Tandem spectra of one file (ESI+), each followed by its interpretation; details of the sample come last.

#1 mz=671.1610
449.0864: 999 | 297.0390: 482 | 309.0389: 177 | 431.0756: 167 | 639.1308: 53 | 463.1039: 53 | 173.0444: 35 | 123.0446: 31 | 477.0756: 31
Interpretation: Tentative composition C30H32NaO16+. This scan alone may not settle the call. Observed at 5.1 min.

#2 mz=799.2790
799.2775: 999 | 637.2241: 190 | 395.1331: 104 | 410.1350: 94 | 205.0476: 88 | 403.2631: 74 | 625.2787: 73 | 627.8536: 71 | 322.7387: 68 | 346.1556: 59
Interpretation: Mass differences fit C6H10O5 to 637.2241. Ion C38H48NaO17+, likely [M+Na]+ of C38H48O17; structure open. This scan alone may not settle the call. Observed at 5.0 min.

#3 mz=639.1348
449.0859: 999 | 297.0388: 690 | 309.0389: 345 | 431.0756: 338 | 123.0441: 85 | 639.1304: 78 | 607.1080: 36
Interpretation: Ion C31H27O15+, likely [M+H]+ of C31H26O15; structure open. Observed at 5.1 min.

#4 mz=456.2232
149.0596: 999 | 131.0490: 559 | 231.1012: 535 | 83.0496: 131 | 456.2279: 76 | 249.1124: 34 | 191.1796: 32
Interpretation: Tentative composition C22H34NO9+. This ion alone may not settle the call. Observed at 5.1 min.

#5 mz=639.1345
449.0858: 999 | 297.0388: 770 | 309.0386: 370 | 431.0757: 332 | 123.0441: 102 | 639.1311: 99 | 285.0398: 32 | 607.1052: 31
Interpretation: Ion C31H27O15+, likely [M+H]+ of C31H26O15; structure open. Observed at 5.1 min.

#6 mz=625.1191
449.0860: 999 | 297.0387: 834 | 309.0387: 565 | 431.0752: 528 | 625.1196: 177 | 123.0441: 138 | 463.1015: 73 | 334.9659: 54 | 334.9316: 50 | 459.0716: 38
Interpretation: Mass differences fit C6H8O6 to 449.0860. Ion C30H25O15+, likely [M+H]+ of C30H24O15; structure open. Observed at 5.1 min.

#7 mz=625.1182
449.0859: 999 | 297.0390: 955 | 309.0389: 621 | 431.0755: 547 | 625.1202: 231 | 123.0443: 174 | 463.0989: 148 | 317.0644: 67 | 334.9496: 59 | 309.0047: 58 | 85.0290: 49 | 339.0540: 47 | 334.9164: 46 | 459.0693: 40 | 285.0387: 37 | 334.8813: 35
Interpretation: Mass differences fit C6H8O6 to 449.0859. Ion C30H25O15+, likely [M+H]+ of C30H24O15; structure open. Observed at 5.1 min.

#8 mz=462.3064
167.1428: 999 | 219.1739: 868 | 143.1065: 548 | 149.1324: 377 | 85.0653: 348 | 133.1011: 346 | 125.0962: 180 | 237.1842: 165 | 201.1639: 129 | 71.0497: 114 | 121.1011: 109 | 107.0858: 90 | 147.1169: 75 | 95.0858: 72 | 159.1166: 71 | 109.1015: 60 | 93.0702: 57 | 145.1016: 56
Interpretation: Ion C23H44NO8+, likely [M+NH4]+ of C23H40O8; structure open. Observed at 5.1 min.

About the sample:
Sample origin: Ilex verticillata
Instrument: Orbitrap Fusion
Material: leaf
Setting: botanical garden, adult live plants
Data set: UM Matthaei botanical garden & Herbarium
